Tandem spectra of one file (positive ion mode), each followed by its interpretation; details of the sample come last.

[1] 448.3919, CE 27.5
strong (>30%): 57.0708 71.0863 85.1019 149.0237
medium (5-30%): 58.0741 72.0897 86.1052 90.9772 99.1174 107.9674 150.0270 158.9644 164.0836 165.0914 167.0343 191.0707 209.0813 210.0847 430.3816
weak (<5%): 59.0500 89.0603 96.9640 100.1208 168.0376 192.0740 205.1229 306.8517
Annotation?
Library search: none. Formula: undetermined. Small ions: 99.1174 C7H15+, 85.1019 C6H13+, 71.0863 C5H11+. The spectrum may be mixed. Retention time: 7.5 min.

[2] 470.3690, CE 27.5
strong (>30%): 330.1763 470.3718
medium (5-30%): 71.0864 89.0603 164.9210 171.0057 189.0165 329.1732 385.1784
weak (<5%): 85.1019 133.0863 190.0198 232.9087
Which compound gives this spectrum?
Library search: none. Formula: undetermined. Small ions: 133.0863 C6H13O3+, 89.0603 C4H9O2+, 85.1019 C6H13+, 71.0864 C5H11+. The spectrum may be mixed. Retention time: 7.5 min.

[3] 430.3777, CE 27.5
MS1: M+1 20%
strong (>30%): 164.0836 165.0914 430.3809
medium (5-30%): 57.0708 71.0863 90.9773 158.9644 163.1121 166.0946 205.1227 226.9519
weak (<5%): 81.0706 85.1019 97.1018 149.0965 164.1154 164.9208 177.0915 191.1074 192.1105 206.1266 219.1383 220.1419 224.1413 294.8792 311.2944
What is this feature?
Tentative composition C29H49O2+. What was isolated is the M+1 isotope of that ion. Retention time: 7.5 min.

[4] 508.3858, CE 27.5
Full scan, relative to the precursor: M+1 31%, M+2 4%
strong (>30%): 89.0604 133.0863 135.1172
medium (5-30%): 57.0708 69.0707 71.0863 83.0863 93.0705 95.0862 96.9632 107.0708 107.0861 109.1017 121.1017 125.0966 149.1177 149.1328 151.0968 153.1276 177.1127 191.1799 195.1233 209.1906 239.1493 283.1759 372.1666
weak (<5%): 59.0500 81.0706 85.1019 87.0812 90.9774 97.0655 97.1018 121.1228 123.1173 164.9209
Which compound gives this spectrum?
C26H54NO8+; most likely C26H50O8 as [M+NH4]+. No structure assigned. Retention time: 7.5 min.

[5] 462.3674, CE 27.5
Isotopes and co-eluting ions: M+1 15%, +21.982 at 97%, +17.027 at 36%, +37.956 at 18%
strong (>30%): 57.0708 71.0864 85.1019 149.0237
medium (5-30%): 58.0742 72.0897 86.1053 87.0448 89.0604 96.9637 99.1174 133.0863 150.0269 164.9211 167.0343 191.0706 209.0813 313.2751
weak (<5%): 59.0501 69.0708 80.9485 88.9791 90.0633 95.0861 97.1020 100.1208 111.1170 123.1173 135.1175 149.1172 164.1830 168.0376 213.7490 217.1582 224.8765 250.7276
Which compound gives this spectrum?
C29H49O4+; most likely C29H48O4 as [M+H]+. No structure assigned. What was isolated is the M+1 isotope of that ion. Retention time: 7.5 min.

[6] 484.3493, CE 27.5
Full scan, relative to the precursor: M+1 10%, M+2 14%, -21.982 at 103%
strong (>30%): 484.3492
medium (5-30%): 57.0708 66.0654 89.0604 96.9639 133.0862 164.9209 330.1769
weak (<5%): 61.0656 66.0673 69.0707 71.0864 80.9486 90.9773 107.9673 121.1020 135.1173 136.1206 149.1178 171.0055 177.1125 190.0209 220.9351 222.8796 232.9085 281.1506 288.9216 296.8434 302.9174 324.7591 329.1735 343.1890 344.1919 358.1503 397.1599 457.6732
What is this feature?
Tentatively 2-O-(8-methylnonyl) 1-O-undecyl benzene-1,2-dicarboxylate, CCCCCCCCCCCOC(=O)c1ccccc1C(=O)OCCCCCCCC(C)C or a related isomer (C29H48O4, [M+Na]+). Likely class: Benzene and substituted derivatives. What was isolated is the M+1 isotope of that ion. Retention time: 7.6 min.

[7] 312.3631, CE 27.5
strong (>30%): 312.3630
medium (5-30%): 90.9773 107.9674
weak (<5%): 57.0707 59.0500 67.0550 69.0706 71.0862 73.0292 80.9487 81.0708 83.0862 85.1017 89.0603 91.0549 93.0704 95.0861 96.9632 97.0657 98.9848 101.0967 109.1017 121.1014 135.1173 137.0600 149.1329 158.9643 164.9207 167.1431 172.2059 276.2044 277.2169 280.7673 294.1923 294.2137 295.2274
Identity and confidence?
Tentative composition C21H46N+. The call may need more than this one scan. The spectrum may be mixed. Retention time: 7.6 min.

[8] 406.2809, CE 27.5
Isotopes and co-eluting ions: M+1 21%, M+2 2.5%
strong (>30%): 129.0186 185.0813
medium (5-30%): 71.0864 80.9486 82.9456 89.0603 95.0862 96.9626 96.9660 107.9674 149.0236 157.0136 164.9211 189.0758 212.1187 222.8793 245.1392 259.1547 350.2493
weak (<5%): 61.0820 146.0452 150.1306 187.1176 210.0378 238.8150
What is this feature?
Tentatively CCCCCCOC(=O)C(O)(CC(=O)OCCCC)CC(=O)OCCCC or a related isomer (C20H36O7, [M+NH4]+). Likely class: Carboxylic acids and derivatives. Retention time: 7.6 min.
Possible structures for C20H36O7 [M+NH4]+ (probability): CCCCCCOC(=O)C(O)(CC(=O)OCCCC)CC(=O)OCCCC 0.41; CCCCCCOC(=O)CC(O)(CC(=O)OCCCC)C(=O)OCCCC (in silico) 0.07; something else 0.52

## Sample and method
Organism or sample type: Homo sapiens
MS platform: Thermo Q Exactive Orbitrap
Preparation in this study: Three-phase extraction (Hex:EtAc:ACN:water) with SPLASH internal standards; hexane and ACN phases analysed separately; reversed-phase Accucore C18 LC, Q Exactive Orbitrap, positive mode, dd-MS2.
Extract: hexane phase (neutral lipids)
Clinical group: healthy
Material: adipose tissue
Run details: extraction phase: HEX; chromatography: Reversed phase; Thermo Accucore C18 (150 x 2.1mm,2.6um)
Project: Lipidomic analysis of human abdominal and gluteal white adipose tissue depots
